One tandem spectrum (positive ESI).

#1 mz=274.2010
60.0562,1791;70.0655,4508;71.0495,1644 = C4H7O+;81.0704,1303 = C6H9+;93.0699,923 = C7H9+;95.0493,2447 = C6H7O+;97.0649,1595 = C6H9O+;99.0440,2576 = C5H7O2+;105.0701,1352 = C8H9+;107.0491,892 = C7H7O+;107.0853,849 = C8H11+;109.0649,1967 = C7H9O+;111.0806,1670 = C7H11O+;112.0870,2103;115.0867,3081;116.0708,4667;125.0597,1371 = C7H9O2+;127.0754,1828 = C7H11O2+;137.0600,863 = C8H9O2+;139.0387,3215 = C7H7O3+;149.0598,1572 = C9H9O2+;151.0755,1585;153.0917,1258;155.0705,1631;158.0927,10000;165.0915,1550;175.1193,6473;213.1598,2269;214.1444,4539 = C11H20NO3+;216.0785,2508;229.0728,1881;237.1132,1985;239.1288,843;247.0973,1967;256.1659,3829;257.1696,1608
Which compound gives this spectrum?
Ion formula C14H28NO4+; adduct and structure open. A better scan would help confirm this. Retention 1.7 min.

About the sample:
Organism or sample type: Homo sapiens
Instrument: Q Exactive
Run details: time: day 5; method: C18 reverse phase, positive ESI, Q Exactive; extract: ethanol-water (9:1); material: feces
